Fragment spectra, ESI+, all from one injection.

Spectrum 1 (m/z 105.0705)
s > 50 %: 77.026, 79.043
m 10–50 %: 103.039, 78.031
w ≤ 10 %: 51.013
Ion formula C8H9+; adduct and structure open. This scan alone may not settle the call. tR 2.0 min.

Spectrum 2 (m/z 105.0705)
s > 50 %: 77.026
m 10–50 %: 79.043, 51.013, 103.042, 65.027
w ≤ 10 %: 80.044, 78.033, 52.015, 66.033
Best ion formula, uncertain: C8H9+. This scan alone may not settle the call. Much of the strong signal is not assigned to this ion. tR 2.0 min.

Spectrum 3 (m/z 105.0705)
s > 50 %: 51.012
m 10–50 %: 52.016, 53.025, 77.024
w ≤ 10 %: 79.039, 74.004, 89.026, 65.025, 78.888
Best ion formula, uncertain: C8H9+. Much of the strong signal is not assigned to this ion. tR 2.0 min.

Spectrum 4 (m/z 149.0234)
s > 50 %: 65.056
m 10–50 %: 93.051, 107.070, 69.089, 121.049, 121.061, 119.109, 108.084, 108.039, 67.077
Best ion formula, uncertain: C8H5O3+. This scan alone may not settle the call. Much of the strong signal is not assigned to this ion. tR 2.0 min.

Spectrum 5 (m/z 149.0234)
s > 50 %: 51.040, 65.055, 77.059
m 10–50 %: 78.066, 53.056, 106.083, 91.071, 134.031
Ion formula C8H5O3+; adduct and structure open. This scan alone may not settle the call. Much of the strong signal is not assigned to this ion. tR 2.0 min.

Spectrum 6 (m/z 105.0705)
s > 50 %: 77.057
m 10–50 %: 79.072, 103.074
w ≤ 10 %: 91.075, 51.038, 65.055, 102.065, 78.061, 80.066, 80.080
Best ion formula, uncertain: C8H9+. This scan alone may not settle the call. tR 2.0 min.

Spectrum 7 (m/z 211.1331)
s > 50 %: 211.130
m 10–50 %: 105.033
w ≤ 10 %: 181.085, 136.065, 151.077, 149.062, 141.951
Tentative formulas, best first: C12H19O3+ 0.30. tR 2.1 min.

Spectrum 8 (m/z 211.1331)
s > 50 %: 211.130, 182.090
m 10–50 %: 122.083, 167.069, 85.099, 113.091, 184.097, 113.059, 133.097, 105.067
Best ion formula, uncertain: C12H19O3+. Much of the strong signal is not assigned to this ion. tR 2.1 min.

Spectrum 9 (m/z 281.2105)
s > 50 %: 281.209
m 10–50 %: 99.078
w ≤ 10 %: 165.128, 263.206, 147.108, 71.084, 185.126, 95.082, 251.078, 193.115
Best ion formula, uncertain: C17H29O3+. tR 2.2 min.

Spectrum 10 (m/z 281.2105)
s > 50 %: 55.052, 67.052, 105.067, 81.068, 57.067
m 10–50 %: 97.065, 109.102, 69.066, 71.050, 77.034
Ion formula C17H29O3+; adduct and structure open. Much of the strong signal is not assigned to this ion. tR 2.2 min.

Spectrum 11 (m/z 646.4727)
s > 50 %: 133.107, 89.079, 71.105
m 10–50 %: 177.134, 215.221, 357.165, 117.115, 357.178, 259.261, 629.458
Best ion formula, uncertain: C31H68NO12+. This scan alone may not settle the call. tR 2.2 min.

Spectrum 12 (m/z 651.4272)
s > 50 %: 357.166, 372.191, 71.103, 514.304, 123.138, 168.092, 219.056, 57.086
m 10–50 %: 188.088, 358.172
Ion formula C31H64NaO12+; adduct and structure open. This ion alone may not settle the call. tR 2.2 min.

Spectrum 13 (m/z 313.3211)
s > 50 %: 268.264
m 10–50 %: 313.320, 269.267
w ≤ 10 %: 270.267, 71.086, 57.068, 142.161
[M+H]+ of C19H40N2O; probably N-[3-(dimethylamino)propyl]tetradecanamide, CCCCCCCCCCCCCC(=O)NCCCN(C)C or a near isomer. Class: Fatty Acyls. tR 2.2 min.
Assigned peaks: 268.264 C17H34NO+; 313.320 precursor
Ranked candidates for C19H40N2O [M+H]+: N-[3-(dimethylamino)propyl]tetradecanamide, CCCCCCCCCCCCCC(=O)NCCCN(C)C (0.80); other (0.20)

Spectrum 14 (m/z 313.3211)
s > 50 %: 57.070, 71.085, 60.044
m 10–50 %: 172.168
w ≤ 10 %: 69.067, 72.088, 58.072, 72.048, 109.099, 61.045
Likely formula C19H40N2O ([M+H]+, ion C19H41N2O+). tR 2.3 min.
Assigned peaks: 57.070 C4H9+; 60.044 C2H6NO+; 71.085 C5H11+; 172.168 C10H22NO+

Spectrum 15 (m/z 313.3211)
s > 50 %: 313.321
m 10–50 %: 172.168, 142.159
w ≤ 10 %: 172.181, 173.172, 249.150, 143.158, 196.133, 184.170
Likely formula C19H40N2O ([M+H]+, ion C19H41N2O+). This scan alone may not settle the call. tR 2.3 min.
Assigned peaks: 142.159 C9H20N+; 172.168 C10H22NO+; 184.170 C11H22NO+; 313.321 precursor
Ranked candidates for C19H40N2O [M+H]+: CCCCCCCCNCCC(=O)NCCCCCCCC (in silico) (0.14); other (0.86)

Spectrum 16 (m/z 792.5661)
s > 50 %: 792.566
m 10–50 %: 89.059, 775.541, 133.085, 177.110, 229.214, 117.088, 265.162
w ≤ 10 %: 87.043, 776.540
Likely formula C38H78O15 ([M+NH4]+, ion C38H82NO15+). Class: Organooxygen compounds. tR 2.3 min.
Assigned peaks: 87.043 C4H7O2+; 89.059 C4H9O2+; 133.085 C6H13O3+; 177.110 C8H17O4+; 229.214 C14H29O2+; 265.162 C12H25O6+; 775.541 C38H79O15+; 776.540 C37H78NO15+; 792.566 precursor
Ranked candidates for C38H78O15 [M+NH4]+: CCCCCCCCCCOCCOCCOCCOCCOCCOCCOCCOCCOCCOCCOCCOCCOCCOCCO (0.49); other (0.51)

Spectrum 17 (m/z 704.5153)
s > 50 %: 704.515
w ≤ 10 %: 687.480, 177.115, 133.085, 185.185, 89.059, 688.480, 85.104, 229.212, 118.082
Best ion formula, uncertain: C34H74NO13+. tR 2.3 min.
Assigned peaks: 89.059 C4H9O2+; 133.085 C6H13O3+; 687.480 C34H71O13+; 688.480 C33H70NO13+; 704.515 precursor

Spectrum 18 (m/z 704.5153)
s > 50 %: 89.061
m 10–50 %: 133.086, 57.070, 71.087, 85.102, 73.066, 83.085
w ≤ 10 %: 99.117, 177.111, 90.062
[M+NH4]+ of C34H70O13; a weak lead is CCCCCCCCCCOCCOCCOCCOCCOCCOCCOCCOCCOCCOCCOCCOCCO or something close to it. Class: Organooxygen compounds. tR 2.3 min.
Assigned peaks: 57.070 C4H9+; 73.066 C4H9O+; 83.085 C6H11+; 85.102 C6H13+; 89.061 C4H9O2+; 99.117 C7H15+; 133.086 C6H13O3+; 177.111 C8H17O4+
Ranked candidates for C34H70O13 [M+NH4]+: CCCCCCCCCCOCCOCCOCCOCCOCCOCCOCCOCCOCCOCCOCCOCCO (0.56); other (0.44)

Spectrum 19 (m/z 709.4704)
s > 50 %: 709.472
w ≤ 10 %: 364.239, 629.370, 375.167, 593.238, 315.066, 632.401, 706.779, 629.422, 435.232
[M+Na]+ of C34H70O13; a weak lead is CCCCCCCCCCOCCOCCOCCOCCOCCOCCOCCOCCOCCOCCOCCOCCO or something close to it. Class: Organooxygen compounds. This ion alone may not settle the call. tR 2.3 min.
Assigned peaks: 375.167 C17H27O9+; 709.472 precursor

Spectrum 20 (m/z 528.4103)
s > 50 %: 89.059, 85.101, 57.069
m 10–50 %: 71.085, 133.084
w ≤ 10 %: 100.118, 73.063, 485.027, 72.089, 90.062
[M+NH4]+ of C26H54O9; a weak lead is CCCCCCCCCCOCCOCCOCCOCCOCCOCCOCCOCCO or something close to it. Class: Organooxygen compounds. tR 2.3 min.
Assigned peaks: 57.069 C4H9+; 71.085 C5H11+; 85.101 C6H13+; 89.059 C4H9O2+; 133.084 C6H13O3+
Ranked candidates for C26H54O9 [M+NH4]+: CCCCCCCCCCOCCOCCOCCOCCOCCOCCOCCOCCO (0.69); other (0.31)

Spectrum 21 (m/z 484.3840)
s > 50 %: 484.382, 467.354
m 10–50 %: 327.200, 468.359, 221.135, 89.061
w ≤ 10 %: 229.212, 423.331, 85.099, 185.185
Best ion formula, uncertain: C24H54NO8+. This scan alone may not settle the call. tR 2.3 min.
Assigned peaks: 85.099 C6H13+; 89.061 C4H9O2+; 327.200 C14H31O8+; 423.331 C22H47O7+; 467.354 C24H51O8+; 484.382 precursor
Ranked candidates for C24H50O8 [M+NH4]+: CCCCCCCCCCOCCOCCOCCOCCOCCOCCOCCO (0.24); other (0.76)

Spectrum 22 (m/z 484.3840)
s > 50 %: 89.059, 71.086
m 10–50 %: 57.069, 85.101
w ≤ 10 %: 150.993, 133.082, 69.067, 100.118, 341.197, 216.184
[M+NH4]+ of C24H50O8; a weak lead is CCCCCCCCCCOCCOCCOCCOCCOCCOCCOCCO or something close to it. Class: Organooxygen compounds. tR 2.4 min.
Assigned peaks: 57.069 C4H9+; 71.086 C5H11+; 85.101 C6H13+; 89.059 C4H9O2+
Ranked candidates for C24H50O8 [M+NH4]+: CCCCCCCCCCOCCOCCOCCOCCOCCOCCOCCO (0.58); CC(C)CCCCCCCOCCOCCOCCOCCOCCOCCOCCO (0.03); other (0.39)

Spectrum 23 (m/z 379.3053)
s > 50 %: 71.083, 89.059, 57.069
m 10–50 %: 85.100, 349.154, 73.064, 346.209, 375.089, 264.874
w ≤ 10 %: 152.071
Likely formula C20H42O6 ([M+H]+, ion C20H43O6+). This scan alone may not settle the call. tR 2.4 min.
Assigned peaks: 57.069 C4H9+; 73.064 C4H9O+; 85.100 C6H13+; 89.059 C4H9O2+
Ranked candidates for C20H42O6 [M+H]+: 2-[2-[2-[2-(2-decoxyethoxy)ethoxy]ethoxy]ethoxy]ethanol, CCCCCCCCCCOCCOCCOCCOCCOCCO (0.31); CCCCCCC(C)CCOCCOCCOCCOCCOCCO (0.05); CCCCCCCC(C)COCCOCCOCCOCCOCCO (0.03); CCCCCC(C)CCCOCCOCCOCCOCCOCCO (0.03); CC(C)CCCCCCCOCCOCCOCCOCCOCCO (0.03); other (0.55)

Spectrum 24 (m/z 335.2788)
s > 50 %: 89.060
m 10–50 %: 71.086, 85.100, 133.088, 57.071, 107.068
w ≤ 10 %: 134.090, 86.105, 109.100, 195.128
[M+H]+ of C18H38O5; a weak lead is 2-[2-[2-(2-decoxyethoxy)ethoxy]ethoxy]ethanol, CCCCCCCCCCOCCOCCOCCOCCO or something close to it. Class: Organooxygen compounds. tR 2.4 min.
Assigned peaks: 57.071 C4H9+; 71.086 C5H11+; 85.100 C6H13+; 109.100 C8H13+
Ranked candidates for C18H38O5 [M+H]+: 2-[2-[2-(2-decoxyethoxy)ethoxy]ethoxy]ethanol, CCCCCCCCCCOCCOCCOCCOCCO (0.69); other (0.31)

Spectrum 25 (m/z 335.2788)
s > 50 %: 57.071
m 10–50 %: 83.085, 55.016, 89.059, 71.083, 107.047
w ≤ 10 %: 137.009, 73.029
Likely formula C18H38O5 ([M+H]+, ion C18H39O5+). This scan alone may not settle the call. tR 2.4 min.
Assigned peaks: 57.071 C4H9+; 73.029 C3H5O2+; 83.085 C6H11+; 107.047 C7H7O+
Ranked candidates for C18H38O5 [M+H]+: 2-[2-[2-(2-decoxyethoxy)ethoxy]ethoxy]ethanol, CCCCCCCCCCOCCOCCOCCOCCO (0.31); 2-[2-[2-[2-(7-methylnonoxy)ethoxy]ethoxy]ethoxy]ethanol, CCC(C)CCCCCCOCCOCCOCCOCCO (0.04); 2-[2-[2-[2-(5-ethyloctoxy)ethoxy]ethoxy]ethoxy]ethanol, CCCC(CC)CCCCOCCOCCOCCOCCO (0.04); 2-[2-[2-[2-(8-methylnonoxy)ethoxy]ethoxy]ethoxy]ethanol, CC(C)CCCCCCCOCCOCCOCCOCCO (0.03); 2-[2-[2-[2-(2-methylnonoxy)ethoxy]ethoxy]ethoxy]ethanol, CCCCCCCC(C)COCCOCCOCCOCCO (0.03); other (0.55)

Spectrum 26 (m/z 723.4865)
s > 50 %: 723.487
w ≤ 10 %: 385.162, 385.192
[M+Na]+ of C35H72O13; a weak lead is CCCCCCCCCCCOCCOCCOCCOCCOCCOCCOCCOCCOCCOCCOCCOCCO or something close to it. This ion alone may not settle the call. tR 2.4 min.

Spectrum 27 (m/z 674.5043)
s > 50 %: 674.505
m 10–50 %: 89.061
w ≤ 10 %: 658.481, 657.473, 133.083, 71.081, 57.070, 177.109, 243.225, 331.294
Ion formula C33H72NO12+; adduct and structure open. This scan alone may not settle the call. tR 2.4 min.

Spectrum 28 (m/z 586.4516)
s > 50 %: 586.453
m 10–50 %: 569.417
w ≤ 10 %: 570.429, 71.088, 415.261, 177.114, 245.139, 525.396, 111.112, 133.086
Ion formula C29H64NO10+; adduct and structure open. This scan alone may not settle the call. tR 2.4 min.

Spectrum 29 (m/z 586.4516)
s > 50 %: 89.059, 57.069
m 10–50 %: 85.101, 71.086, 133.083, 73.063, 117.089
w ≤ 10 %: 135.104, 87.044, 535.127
[M+NH4]+ of C29H60O10; a weak lead is CCCCCCCCCCCOCCOCCOCCOCCOCCOCCOCCOCCOCCO or something close to it. Class: Organooxygen compounds. tR 2.4 min.
Assigned peaks: 57.069 C4H9+; 71.086 C5H11+; 73.063 C4H9O+; 85.101 C6H13+; 87.044 C4H7O2+; 89.059 C4H9O2+
Ranked candidates for C29H60O10 [M+NH4]+: CCCCCCCCCCCOCCOCCOCCOCCOCCOCCOCCOCCOCCO (0.51); other (0.49)

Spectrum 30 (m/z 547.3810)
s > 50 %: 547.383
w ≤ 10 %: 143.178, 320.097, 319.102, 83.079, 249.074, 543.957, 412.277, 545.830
Best ion formula, uncertain: C27H56NaO9+. This ion alone may not settle the call. tR 2.5 min.

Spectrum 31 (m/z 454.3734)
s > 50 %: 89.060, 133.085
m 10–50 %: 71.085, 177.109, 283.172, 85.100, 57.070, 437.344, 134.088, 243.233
[M+NH4]+ of C23H48O7; a weak lead is CCCCCCCCCCCOCCOCCOCCOCCOCCOCCO or something close to it. Class: Organooxygen compounds. tR 2.5 min.
Assigned peaks: 57.070 C4H9+; 71.085 C5H11+; 85.100 C6H13+; 89.060 C4H9O2+; 133.085 C6H13O3+; 243.233 C15H31O2+; 283.172 C12H27O7+; 437.344 C23H49O7+
Ranked candidates for C23H48O7 [M+NH4]+: CCCCCCCCCCCOCCOCCOCCOCCOCCOCCO (0.66); other (0.34)

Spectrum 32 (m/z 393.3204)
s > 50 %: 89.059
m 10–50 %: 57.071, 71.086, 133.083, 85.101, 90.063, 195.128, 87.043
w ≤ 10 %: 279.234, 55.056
[M+H]+ of C21H44O6; a weak lead is 2-[2-[2-[2-(2-undecoxyethoxy)ethoxy]ethoxy]ethoxy]ethanol, CCCCCCCCCCCOCCOCCOCCOCCOCCO or something close to it. Class: Organooxygen compounds. tR 2.5 min.
Assigned peaks: 57.071 C4H9+; 71.086 C5H11+; 85.101 C6H13+; 87.043 C4H7O2+
Ranked candidates for C21H44O6 [M+H]+: 2-[2-[2-[2-(2-undecoxyethoxy)ethoxy]ethoxy]ethoxy]ethanol, CCCCCCCCCCCOCCOCCOCCOCCOCCO (0.68); other (0.32)

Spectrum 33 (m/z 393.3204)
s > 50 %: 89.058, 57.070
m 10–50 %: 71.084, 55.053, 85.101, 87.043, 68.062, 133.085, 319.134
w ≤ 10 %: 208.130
[M+H]+ of C21H44O6; a weak lead is 2-[2-[2-[2-(2-undecoxyethoxy)ethoxy]ethoxy]ethoxy]ethanol, CCCCCCCCCCCOCCOCCOCCOCCOCCO or something close to it. Class: Organooxygen compounds. tR 2.5 min.
Assigned peaks: 55.053 C4H7+; 57.070 C4H9+; 71.084 C5H11+; 85.101 C6H13+; 87.043 C4H7O2+
Ranked candidates for C21H44O6 [M+H]+: 2-[2-[2-[2-(2-undecoxyethoxy)ethoxy]ethoxy]ethoxy]ethanol, CCCCCCCCCCCOCCOCCOCCOCCOCCO (0.53); CCCCCCCCCCOCCOCCOCCOCCOCCOC (0.05); CCCCCCC(C)CCCOCCOCCOCCOCCOCCO (0.04); other (0.38)

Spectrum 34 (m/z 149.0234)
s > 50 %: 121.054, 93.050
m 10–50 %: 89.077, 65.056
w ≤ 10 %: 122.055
Best ion formula, uncertain: C8H5O3+. This scan alone may not settle the call. tR 2.5 min.

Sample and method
Source: Antarctic bacteria
MS platform: Agilent QTOF
This injection: treatment: sodium nitroprusside (SNP); medium: YES
Title: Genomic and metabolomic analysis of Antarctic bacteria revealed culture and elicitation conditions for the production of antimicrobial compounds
